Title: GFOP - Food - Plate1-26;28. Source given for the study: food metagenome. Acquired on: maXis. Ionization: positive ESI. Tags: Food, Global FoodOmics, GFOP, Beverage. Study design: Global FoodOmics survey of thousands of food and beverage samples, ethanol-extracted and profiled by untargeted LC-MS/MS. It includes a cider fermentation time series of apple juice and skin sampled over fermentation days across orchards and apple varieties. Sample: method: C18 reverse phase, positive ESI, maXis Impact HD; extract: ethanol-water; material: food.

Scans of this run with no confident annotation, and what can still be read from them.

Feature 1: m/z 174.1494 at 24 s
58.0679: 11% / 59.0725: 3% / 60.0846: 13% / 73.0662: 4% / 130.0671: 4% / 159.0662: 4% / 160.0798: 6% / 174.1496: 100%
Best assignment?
Ion formula C9H20NO2+; adduct and structure open.

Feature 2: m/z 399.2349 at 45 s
86.0965: 12% "C5H12N+" / 116.0714: 21% "C5H10NO2+" / 129.0650: 16% / 130.0990: 7% / 158.0930: 29% "C6H12N3O2+" / 159.0963: 6% / 175.1194: 28% "C6H15N4O2+" / 181.0730: 25% "C7H9N4O2+" / 197.1289: 63% "C10H17N2O2+" / 255.0417: 12% / 271.1778: 12% "C12H23N4O3+" / 273.0514: 21% / 382.2118: 9% / 399.2344: 100% "C17H31N6O5+ precursor"
Identity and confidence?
Likely Pyroglutamylisoleucylarginine, CCC(C)C(NC(=O)C1CCC(=O)N1)C(=O)NC(CCCN=C(N)N)C(=O)O or a close isomer (C17H30N6O5, [M+H]+).
Structure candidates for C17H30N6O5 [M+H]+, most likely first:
  0.15 CC(C)CC(NC(=O)C1CCC(=O)N1)C(=O)NC(CCCN=C(N)N)C(=O)O
  0.07 Pyroglutamylisoleucylarginine, CCC(C)C(NC(=O)C1CCC(=O)N1)C(=O)NC(CCCN=C(N)N)C(=O)O
  0.78 other

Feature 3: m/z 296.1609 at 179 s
147.0413: 2% / 147.0796: 6% / 161.0957: 4% / 162.1028: 78% "C9H12N3+" / 163.1055: 7% / 174.1033: 2% / 175.1103: 2% / 204.1007: 2% / 278.1525: 4% / 296.1605: 100% "C14H22N3O4+ precursor"
What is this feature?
Ion C14H22N3O4+, likely [M+H]+ of C14H21N3O4; structure open.
Structure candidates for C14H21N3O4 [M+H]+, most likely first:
  0.19 Cc1cc2nc(N)n(CC(O)C(O)C(O)CO)c2cc1C (in silico)
  0.81 other

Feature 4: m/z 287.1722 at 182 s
116.0716: 8% "C5H10NO2+" / 119.0492: 8% "C8H7O+" / 123.0146: 6% / 123.0440: 70% "C7H7O2+" / 139.0391: 100% "C7H7O3+" / 143.0499: 14% "C10H7O+" / 147.0454: 25% "C9H7O2+" / 161.0588: 19% / 163.0389: 6% / 175.1207: 6% / 179.0698: 10% / 201.0521: 6% / 207.0665: 10% / 287.1698: 11% "C12H23N4O4+ precursor"
Which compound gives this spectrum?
Ion C12H23N4O4+, likely [M+H]+ of C12H22N4O4; structure open. Likely class: Carboxylic acids and derivatives. A better scan would help confirm this.

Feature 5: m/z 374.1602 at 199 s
123.0437: 32% "C7H7O2+" / 150.0917: 64% "C9H12NO+" / 151.0389: 14% "C8H7O3+" / 175.0754: 29% "C11H11O2+" / 177.0916: 29% "C11H13O2+" / 187.0765: 10% "C12H11O2+" / 204.1015: 46% / 205.0858: 12% "C12H13O3+" / 217.0853: 11% / 222.1118: 100% / 223.1158: 11% / 234.1126: 14% "C13H16NO3+" / 285.0772: 10% "C16H13O5+" / 356.1476: 15%
What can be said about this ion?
Ion C20H24NO6+, likely [M+H]+ of C20H23NO6; structure open.
Structure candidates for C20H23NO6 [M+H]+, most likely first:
  0.08 Oc1ccc(C2Oc3cc(O)c(C4CCCCN4)c(O)c3CC2O)cc1O (in silico)
  0.04 Oc1ccc(C2Oc3c(c(O)cc(O)c3C3CCCCN3)CC2O)cc1O (in silico)
  0.88 other

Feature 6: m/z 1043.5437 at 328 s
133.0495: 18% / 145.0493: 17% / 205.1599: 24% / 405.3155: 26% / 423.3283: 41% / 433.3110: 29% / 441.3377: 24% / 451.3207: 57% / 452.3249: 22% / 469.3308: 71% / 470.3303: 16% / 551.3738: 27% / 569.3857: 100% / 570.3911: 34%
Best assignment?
Ion formula probably C52H83O21+.

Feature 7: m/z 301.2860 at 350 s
134.0600: 60% / 135.1197: 7% / 183.1730: 10% / 187.1518: 5% / 240.2326: 100% "C15H30NO+" / 241.2368: 12%
Best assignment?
Likely lauramidopropyl dimethylamine oxide, CCCCCCCCCCCC(=O)NCCC[N+](C)(C)[O-] or a close isomer (C17H36N2O2, [M+H]+). Likely class: Fatty Acyls.
Structure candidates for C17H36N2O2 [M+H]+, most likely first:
  0.72 lauramidopropyl dimethylamine oxide, CCCCCCCCCCCC(=O)NCCC[N+](C)(C)[O-]
  0.28 other

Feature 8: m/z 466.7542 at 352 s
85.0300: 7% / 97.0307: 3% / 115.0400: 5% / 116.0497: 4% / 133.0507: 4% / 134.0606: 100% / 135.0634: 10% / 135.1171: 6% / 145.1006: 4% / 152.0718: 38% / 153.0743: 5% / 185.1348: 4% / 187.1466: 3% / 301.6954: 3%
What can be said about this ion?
By mass alone: 152.0718 C8H10NO2+, 135.1171 C10H15+, 115.0400 C5H7O3+. No confident formula. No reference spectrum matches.

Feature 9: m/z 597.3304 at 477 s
142.0853: 10% / 155.1428: 16% "C10H19O+" / 184.0967: 12% "C9H14NO3+" / 243.1166: 11% "C11H19N2O2S+" / 245.2274: 17% "C18H29+" / 253.2531: 12% "C17H33O+" / 261.1289: 67% / 262.1306: 11% / 263.2372: 15% "C18H31O+" / 281.2460: 25% / 299.2595: 29% "C18H35O3+" / 499.3575: 100% "C27H51N2O4S+" / 500.3619: 36% / 594.5166: 10%
Annotation?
Tentatively hexadecanoyl-4'-phosphopantetheine, CCCCCCCCCCCCCCCC(=O)SCCNC(=O)CCNC(=O)C(O)C(C)(C)COP(=O)(O)O or a related isomer (C27H53N2O8PS, [M+H]+).
Structure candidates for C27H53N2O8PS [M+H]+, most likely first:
  0.58 hexadecanoyl-4'-phosphopantetheine, CCCCCCCCCCCCCCCC(=O)SCCNC(=O)CCNC(=O)C(O)C(C)(C)COP(=O)(O)O
  0.42 other

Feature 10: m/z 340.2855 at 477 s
95.0873: 10% / 97.1028: 12% / 109.1002: 10% / 133.1015: 11% "C10H13+" / 142.1593: 48% "C9H20N+" / 147.1162: 10% / 154.1234: 28% "C9H16NO+" / 172.1323: 14% / 280.2641: 62% "C18H34NO+" / 281.2667: 13% / 298.2755: 100% "C18H36NO2+" / 299.2775: 15% / 322.2739: 10% "C20H36NO2+" / 340.2848: 63% "C20H38NO3+ precursor"
What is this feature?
Ion C20H38NO3+, likely [M+H]+ of C20H37NO3; structure open.

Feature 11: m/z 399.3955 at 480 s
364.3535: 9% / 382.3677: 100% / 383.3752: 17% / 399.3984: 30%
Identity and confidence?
Ion formula C24H51N2O2+; adduct and structure open.

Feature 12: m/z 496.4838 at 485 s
113.0959: 3% / 140.0685: 2% / 170.1546: 96% "C10H20NO+" / 171.1578: 13% / 184.0702: 5% / 241.2276: 3% / 310.3102: 14% / 311.3180: 4% / 367.3691: 3% / 384.3950: 4% / 478.4726: 3% / 479.4682: 5% / 494.5676: 6% / 496.4842: 100% "C30H62N3O2+ precursor"
Which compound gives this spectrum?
Ion C30H62N3O2+, likely [M+H]+ of C30H61N3O2; structure open.
Structure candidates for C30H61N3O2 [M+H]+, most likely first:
  0.11 CCCCCCCCCCCCCCCC(=O)NCCCCNCCCNC(=O)CCCCCC (in silico)
  0.89 other

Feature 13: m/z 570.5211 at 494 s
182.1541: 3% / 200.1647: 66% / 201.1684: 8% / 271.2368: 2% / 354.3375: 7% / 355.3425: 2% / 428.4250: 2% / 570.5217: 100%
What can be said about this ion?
Candidate ion formulas, none certain: C33H68N3O4+ (66% of fragment height). The first would be C33H67N3O4 as [M+H]+. Under C33H68N3O4+: peaks explained: 354.3375 C22H44NO2+, 200.1647 C11H22NO2+, 182.1541 C11H20NO+. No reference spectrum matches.

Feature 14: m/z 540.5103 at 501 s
165.0926: 2% / 170.1545: 75% "C10H20NO+" / 171.1582: 8% / 354.3355: 6% / 355.3425: 2% / 411.3939: 2% / 428.4204: 2% / 522.4994: 2% / 523.4896: 3% / 540.5104: 100% "C32H66N3O3+ precursor"
Which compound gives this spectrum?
Ion formula probably C32H66N3O3+.

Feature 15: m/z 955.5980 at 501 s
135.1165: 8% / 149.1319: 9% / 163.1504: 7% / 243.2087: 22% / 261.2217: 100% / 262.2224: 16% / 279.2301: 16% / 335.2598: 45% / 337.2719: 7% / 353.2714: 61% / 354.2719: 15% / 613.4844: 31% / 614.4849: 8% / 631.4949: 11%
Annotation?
Precursor loses C12H20O10 to 631.4949. No confident formula. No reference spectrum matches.

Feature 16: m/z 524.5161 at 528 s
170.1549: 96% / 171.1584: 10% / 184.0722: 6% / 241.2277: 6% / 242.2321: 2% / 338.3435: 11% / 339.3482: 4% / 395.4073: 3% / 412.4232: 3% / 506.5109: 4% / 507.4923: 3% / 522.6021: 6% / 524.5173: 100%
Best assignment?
Candidate ion formulas, none certain: C32H66N3O2+ (48% of fragment height). The first would be C32H65N3O2 as [M+H]+. Under C32H66N3O2+: assigned ions: 338.3435 C22H44NO+, 241.2277 C14H29N2O+, 170.1549 C10H20NO+. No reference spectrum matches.

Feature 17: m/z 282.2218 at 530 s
134.0968: 63% "C9H12N+" / 135.1011: 5% / 210.1270: 8% / 211.1337: 11% / 282.2218: 100% "C20H28N+ precursor"
What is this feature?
Ion C20H28N+, likely [M+H]+ of C20H27N; structure open. A better scan would help confirm this.
Structure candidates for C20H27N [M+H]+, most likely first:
  0.29 N-phenyl-4-(2,4,4-trimethylpentan-2-yl)aniline, CC(C)(C)CC(C)(C)c1ccc(Nc2ccccc2)cc1
  0.03 DBDPA, CC(C)(C)c1ccc(Nc2ccc(C(C)(C)C)cc2)cc1
  0.68 other

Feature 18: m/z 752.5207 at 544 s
146.9820: 99% / 163.0396: 26% "C9H7O3+" / 184.0739: 100% "C5H15NO4P+" / 198.1495: 10% "C11H20NO2+" / 306.2805: 14% "C20H36NO+" / 322.2743: 11% "C20H36NO2+" / 340.2844: 41% / 547.4730: 46% "C35H63O4+" / 548.4758: 15% / 569.4551: 73% "C30H66O7P+" / 570.4544: 24% "C36H60NO4+" / 693.4471: 64% / 694.4532: 25% / 752.5212: 88% "C42H75NO8P+ precursor"
Which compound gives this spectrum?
Ion formula probably C42H75NO8P+.

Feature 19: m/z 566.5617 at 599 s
127.1124: 2% / 170.1545: 3% "C10H20NO+" / 182.1547: 7% "C11H20NO+" / 183.1561: 1% / 184.1699: 59% "C11H22NO+" / 185.1738: 7% / 255.2456: 3% / 366.3737: 8% "C24H48NO+" / 367.3773: 3% / 440.4576: 2% / 548.5511: 2% / 549.5427: 2% / 564.5473: 14% / 566.5621: 100% "C35H72N3O2+ precursor"
Which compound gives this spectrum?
Ion C35H72N3O2+, likely [M+H]+ of C35H71N3O2; structure open.
Structure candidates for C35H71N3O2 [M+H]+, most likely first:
  0.14 CCCCCCCCCCCCCCCCCCCC(=O)NCCCCNCCCNC(=O)CCCCCCC (in silico)
  0.86 other

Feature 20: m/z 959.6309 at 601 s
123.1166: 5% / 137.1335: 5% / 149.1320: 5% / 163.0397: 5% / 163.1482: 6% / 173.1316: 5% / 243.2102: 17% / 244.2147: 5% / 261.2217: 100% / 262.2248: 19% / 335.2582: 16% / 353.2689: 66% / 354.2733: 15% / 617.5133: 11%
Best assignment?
By mass alone: 163.1482 C12H19+, 123.1166 C9H15+. No confident formula. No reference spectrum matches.

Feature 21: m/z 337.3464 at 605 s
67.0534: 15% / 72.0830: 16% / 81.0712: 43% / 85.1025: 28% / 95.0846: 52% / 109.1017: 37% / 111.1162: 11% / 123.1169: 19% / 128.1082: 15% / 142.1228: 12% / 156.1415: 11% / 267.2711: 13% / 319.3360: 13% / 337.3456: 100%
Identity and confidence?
Precursor loses H2O to 319.3360. By mass alone: 123.1169 C9H15+, 109.1017 C8H13+. No confident formula. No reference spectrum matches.

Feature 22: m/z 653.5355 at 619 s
141.1277: 10% "C9H17O+" / 155.1436: 10% "C10H19O+" / 245.2263: 11% "C18H29+" / 263.2375: 13% "C18H31O+" / 299.2567: 8% / 337.2742: 100% "C21H37O3+" / 338.2776: 24% / 355.2850: 49% "C21H39O4+" / 356.2887: 12% / 617.5157: 35% "C39H69O5+" / 618.5183: 16% / 635.5260: 18% "C39H71O6+" / 650.5055: 48% / 651.5100: 14%
Identity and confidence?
Ion formula probably C39H73O7+.

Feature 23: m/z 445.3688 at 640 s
139.0750: 19% "C8H11O2+" / 151.0744: 15% / 164.0822: 41% / 165.0916: 79% "C10H13O2+" / 175.0745: 10% / 176.0835: 9% / 189.0917: 14% "C12H13O2+" / 203.1107: 12% / 204.1144: 12% "C13H16O2+•" / 205.1236: 15% "C13H17O2+" / 217.1231: 14% "C14H17O2+" / 417.3745: 11% "C28H49O2+" / 428.3667: 100% "C29H48O2+•" / 429.3688: 30%
What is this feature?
Ion C29H49O3+, likely [M+H]+ of C29H48O3; structure open.
Structure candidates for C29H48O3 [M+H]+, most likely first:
  0.17 Cc1c(C)c2c(c(C)c1O)CC(=O)C(C)(CCCC(C)CCCC(C)CCCC(C)C)O2
  0.06 Cc1c(C)c2c(c(C)c1O)CCC(C)(CCCC(C)CCCC(C)CCCC1(C)CO1)O2 (in silico)
  0.77 other

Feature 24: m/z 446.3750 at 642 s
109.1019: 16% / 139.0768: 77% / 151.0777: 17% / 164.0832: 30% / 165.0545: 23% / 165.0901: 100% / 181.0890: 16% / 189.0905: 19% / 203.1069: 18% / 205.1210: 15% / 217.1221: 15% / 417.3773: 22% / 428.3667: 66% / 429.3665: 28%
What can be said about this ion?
Precursor loses H2O to 428.3667. By mass alone: 109.1019 C8H13+. No confident formula. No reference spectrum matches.

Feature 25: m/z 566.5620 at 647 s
127.1133: 2% / 170.1548: 5% "C10H20NO+" / 184.1698: 54% "C11H22NO+" / 185.1736: 7% / 255.2417: 2% / 282.2844: 2% / 310.3046: 2% / 366.3746: 7% "C24H48NO+" / 367.3769: 1% / 440.4628: 2% / 548.5555: 2% / 549.5361: 2% "C35H69N2O2+" / 564.5505: 2% / 566.5624: 100% "C35H72N3O2+ precursor"
Which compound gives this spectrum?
Ion C35H72N3O2+, likely [M+H]+ of C35H71N3O2; structure open.
Structure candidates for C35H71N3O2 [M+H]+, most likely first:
  0.14 CCCCCCCCCCCCCCCCCCCC(=O)NCCCCNCCCNC(=O)CCCCCCC (in silico)
  0.86 other

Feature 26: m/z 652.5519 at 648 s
147.1170: 18% "C11H15+" / 163.1487: 12% "C12H19+" / 243.2104: 15% / 261.2218: 30% "C18H29O+" / 279.2321: 30% "C18H31O2+" / 319.2265: 21% / 335.2587: 27% "C21H35O3+" / 337.2743: 100% "C21H37O3+" / 338.2794: 24% / 339.2881: 28% / 353.2696: 36% "C21H37O4+" / 375.2513: 49% / 615.4976: 31% / 616.5015: 13%
Annotation?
Ion formula probably C39H74NO6+.

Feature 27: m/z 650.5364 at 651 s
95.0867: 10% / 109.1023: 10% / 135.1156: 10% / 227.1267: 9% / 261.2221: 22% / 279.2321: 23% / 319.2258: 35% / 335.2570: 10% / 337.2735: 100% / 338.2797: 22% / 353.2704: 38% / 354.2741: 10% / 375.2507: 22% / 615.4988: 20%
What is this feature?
Ion formula probably C39H72NO6+.

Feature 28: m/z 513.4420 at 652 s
130.0664: 9% "C9H8N+" / 132.0452: 4% "C8H6NO+" / 132.0807: 8% "C9H10N+" / 142.0636: 3% / 148.0753: 5% "C9H10NO+" / 159.0919: 78% "C10H11N2+" / 160.0762: 100% "C10H10NO+" / 161.0785: 9% / 177.1025: 55% "C10H13N2O+" / 178.1068: 7% / 495.4328: 17% "C33H55N2O+" / 496.4334: 6% / 510.5598: 7% / 513.4421: 11% "C33H57N2O2+ precursor"
Identity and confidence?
Likely N-[2-(5-hydroxy-1H-indol-3-yl)ethyl]tricosanamide, CCCCCCCCCCCCCCCCCCCCCCC(=O)NCCc1c[nH]c2ccc(O)cc12 or a close isomer (C33H56N2O2, [M+H]+).
Structure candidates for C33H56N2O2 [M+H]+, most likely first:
  0.73 N-[2-(5-hydroxy-1H-indol-3-yl)ethyl]tricosanamide, CCCCCCCCCCCCCCCCCCCCCCC(=O)NCCc1c[nH]c2ccc(O)cc12
  0.27 other

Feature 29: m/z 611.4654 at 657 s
184.1720: 1% / 279.2343: 3% / 282.2857: 1% / 313.2719: 2% / 315.2279: 2% / 319.2258: 37% "C18H32NaO3+" / 320.2271: 7% / 333.2390: 3% / 337.2738: 2% / 575.5045: 1% / 608.5706: 1% / 609.4119: 5% / 609.7449: 6% / 611.4656: 100% "C37H64NaO5+ precursor"
What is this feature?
Ion formula probably C37H64NaO5+.
